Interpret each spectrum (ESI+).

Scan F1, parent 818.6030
[818.6044,100] = precursor / [760.5815,97] = C46H81O6P+• / [184.0733,27] = C5H15NO4P+
Identity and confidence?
A weak lead: PC O-40:7, C48H84NO7P, [M+H]+. (p = 0.70). Eluted at 6.8 min.

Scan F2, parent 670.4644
[653.4376,100] = C40H61O7+ / [670.4650,45] = precursor / [119.0859,18] = C9H11+ / [519.3663,4] / [533.3792,3] / [385.2921,2] / [413.3270,2]
Identity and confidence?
Ion C40H64NO7+, likely [M+NH4]+ of C40H60O7; structure open. (p = 0.79). Eluted at 5.5 min.
Candidates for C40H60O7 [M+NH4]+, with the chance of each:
  CCCCCCCCCCCCCCCCCC(=O)OCC(O)C1OC(c2ccc(C)cc2)OC2COC(c3ccc(C)cc3)OC21 0.30
  CCCCCCCCCCCCCCCCCC(=O)OCC(O)C1OC(c2ccc(C)c(C)c2)OC2COC(c3ccccc3)OC21 (in silico) 0.03
  CCCCCCCCCCCCCCCC(=O)OCC(O)C1OC(c2ccc(CC)cc2)OC2COC(c3ccc(CC)cc3)OC21 (in silico) 0.03
  other 0.64

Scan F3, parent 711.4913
[652.4666,100] = C41H64O6+• / [528.4761,66] / [59.0632,5] / [146.9812,2]
Best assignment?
Ion formula probably C42H67N2O7+. This ion alone may not settle the call. (p = 0.82). Eluted at 5.6 min.

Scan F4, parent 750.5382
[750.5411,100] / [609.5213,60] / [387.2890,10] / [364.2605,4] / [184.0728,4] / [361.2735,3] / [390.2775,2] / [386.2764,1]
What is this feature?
The ion is C43H77NO7P+. Eluted at 6.8 min.

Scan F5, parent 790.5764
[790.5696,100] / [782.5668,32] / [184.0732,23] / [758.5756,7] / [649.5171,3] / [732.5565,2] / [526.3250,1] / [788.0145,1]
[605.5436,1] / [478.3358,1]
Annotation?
Ion formula probably C46H81NO7P+. A better scan would help confirm this. Eluted at 6.4 min.

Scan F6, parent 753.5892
[753.5850,100] = precursor / [694.5126,26] = C38H74NNaO6P+ / [570.5217,15] / [731.6078,4] / [184.0733,3] / [612.5430,1]
Best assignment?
Probably SM 36:1;O2, C41H83N2O6P, as [M+Na]+. (p = 0.89). Eluted at 6.7 min.

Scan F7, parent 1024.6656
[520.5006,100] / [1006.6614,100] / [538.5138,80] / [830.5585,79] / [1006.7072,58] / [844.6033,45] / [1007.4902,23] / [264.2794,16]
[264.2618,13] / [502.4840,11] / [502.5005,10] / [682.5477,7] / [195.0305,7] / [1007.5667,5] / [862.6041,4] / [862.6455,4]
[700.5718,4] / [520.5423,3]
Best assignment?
Ion formula probably C52H98NO18+. Eluted at 5.8 min.

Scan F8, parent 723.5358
[723.5405,100] = precursor / [664.4661,27] = C36H68NNaO6P+ / [540.4743,20] / [146.9821,1]
Which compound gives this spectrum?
A weak lead: SM 34:2;O2, C39H77N2O6P, [M+Na]+. (p = 0.55). Eluted at 5.4 min.

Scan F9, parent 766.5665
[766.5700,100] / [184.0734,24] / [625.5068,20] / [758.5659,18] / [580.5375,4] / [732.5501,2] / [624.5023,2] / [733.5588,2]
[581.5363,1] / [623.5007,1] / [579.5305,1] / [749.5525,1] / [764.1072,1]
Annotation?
The ion is C44H81NO7P+. Eluted at 6.3 min.

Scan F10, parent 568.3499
[551.3270,100] = C34H48O4P+ / [439.2017,55] = C26H32O4P+ / [495.2644,39] = C30H40O4P+ / [383.1384,14] = C22H24O4P+ / [568.3564,11] = precursor / [327.0806,7] = C18H16O4P+
What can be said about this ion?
Ion C34H51NO4P+, likely [M+NH4]+ of C34H47O4P; structure open. (p = 0.90). Eluted at 5.7 min.
Candidates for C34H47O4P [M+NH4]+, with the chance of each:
  bis(2,4-ditert-butylphenyl) phenyl phosphate, CC(C)(C)c1ccc(OP(=O)(Oc2ccccc2)Oc2ccc(C(C)(C)C)cc2C(C)(C)C)c(C(C)(C)C)c1 0.22
  CC(C)(C)c1ccc(OP(=O)(Oc2ccc(C(C)(C)C)cc2)Oc2ccc(C(C)(C)C)cc2C(C)(C)C)cc1 (in silico) 0.12
  other 0.66

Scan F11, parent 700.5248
[700.5271,100] = precursor / [337.2740,65] = C21H37O3+ / [364.2610,27] = C18H39NO4P+ / [559.5061,19] = C37H67O3+ / [460.2804,4] = C23H43NO6P+ / [279.2683,3] = C19H35O+ / [266.2835,2] / [682.5156,2]
What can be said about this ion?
A weak lead: PE O-34:3, C39H74NO7P, [M+H]+. (p = 0.58). Eluted at 6.8 min.

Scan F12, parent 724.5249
[724.5245,100] = precursor / [361.2740,77] = C23H37O3+ / [364.2615,44] / [583.5073,28] = C39H67O3+ / [484.2812,7] = C25H43NO6P+ / [279.2683,4] = C19H35O+ / [266.2844,3] = C18H36N+ / [203.1793,3] = C15H23+
[706.5151,3] = C41H73NO6P+ / [269.2260,2] / [438.2965,2]
Best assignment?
A weak lead: PE O-36:5, C41H74NO7P, [M+H]+. (p = 0.59). Eluted at 6.8 min.

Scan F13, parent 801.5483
[219.1747,100] = C15H23O+ / [801.5515,79] = precursor / [784.5248,16] = C48H70N3O6+ / [728.4618,2]
What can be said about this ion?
[M+NH4]+ of C48H69N3O6; best candidate, uncertain: Irganox 3114, CC(C)(C)c1cc(Cn2c(=O)n(Cc3cc(C(C)(C)C)c(O)c(C(C)(C)C)c3)c(=O)n(Cc3cc(C(C)(C)C)c(O)c(C(C)(C)C)c3)c2=O)cc(C(C)(C)C)c1O. Class: Benzene and substituted derivatives. (p = 0.65). Eluted at 5.9 min.
Candidates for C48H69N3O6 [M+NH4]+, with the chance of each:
  Irganox 3114, CC(C)(C)c1cc(Cn2c(=O)n(Cc3cc(C(C)(C)C)c(O)c(C(C)(C)C)c3)c(=O)n(Cc3cc(C(C)(C)C)c(O)c(C(C)(C)C)c3)c2=O)cc(C(C)(C)C)c1O 0.65
  other 0.35

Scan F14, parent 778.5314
[778.5327,100] = precursor / [719.4592,13] = C39H69NaO8P+ / [595.4672,10] / [573.4875,3] / [184.0722,2] / [146.9822,1] = C2H5NaO4P+ / [757.5457,1] / [703.5705,1]
[465.2308,1]
Best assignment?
Ion formula probably C42H78NNaO8P+. (p = 0.51). Eluted at 5.9 min.

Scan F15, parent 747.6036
[689.5560,100] = C38H78N2O6P+ / [747.6010,76] = precursor / [184.0733,44] = C5H15NO4P+ / [729.5897,2]
Which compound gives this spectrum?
Probably SM 36:1;O3, C41H83N2O7P, as [M+H]+. A better scan would help confirm this. (p = 0.75). Eluted at 5.7 min.

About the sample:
Sample origin: Homo sapiens
Sample: method: positive mode; treatment: aromatase inhibitor therapy; time: 3 months; material: serum; clinical group: stopped therapy within 6 months due to arthralgia
Dataset: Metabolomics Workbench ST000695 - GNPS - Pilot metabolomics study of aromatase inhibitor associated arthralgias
